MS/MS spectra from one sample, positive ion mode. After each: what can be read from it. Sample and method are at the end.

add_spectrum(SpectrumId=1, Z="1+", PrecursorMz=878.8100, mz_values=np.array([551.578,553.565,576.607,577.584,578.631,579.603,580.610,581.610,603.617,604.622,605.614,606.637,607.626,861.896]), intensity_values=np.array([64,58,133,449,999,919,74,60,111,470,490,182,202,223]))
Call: Ion formula probably C55H106NO6+. What was isolated is the M+2 isotope of that ion. Retention time: 28.3 min.

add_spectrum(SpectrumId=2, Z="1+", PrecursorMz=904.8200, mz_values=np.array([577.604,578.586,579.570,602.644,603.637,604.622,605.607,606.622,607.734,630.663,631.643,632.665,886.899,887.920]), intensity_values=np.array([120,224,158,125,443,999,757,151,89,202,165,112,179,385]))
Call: Ion formula probably C57H108NO6+. What was isolated is the M+2 isotope of that ion. Retention time: 28.3 min.

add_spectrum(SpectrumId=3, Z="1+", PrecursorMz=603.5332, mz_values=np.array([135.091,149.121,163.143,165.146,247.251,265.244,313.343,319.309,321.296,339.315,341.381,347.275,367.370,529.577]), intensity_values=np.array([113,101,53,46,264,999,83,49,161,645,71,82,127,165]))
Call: Ion formula probably C39H71O4+. Some main peaks are unassigned, so the spectrum may be mixed. Retention time: 28.4 min.

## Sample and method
Organism: Homo sapiens
Instrument: LTQ Orbitrap Velos
Material: hepatocarcinoma cell line cells
Extract: chloroform/methanol lipid phase (MPLEx)
Method: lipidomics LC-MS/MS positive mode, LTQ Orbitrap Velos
Time: 48 h
Treatment: mock infection (no virus)
Dataset: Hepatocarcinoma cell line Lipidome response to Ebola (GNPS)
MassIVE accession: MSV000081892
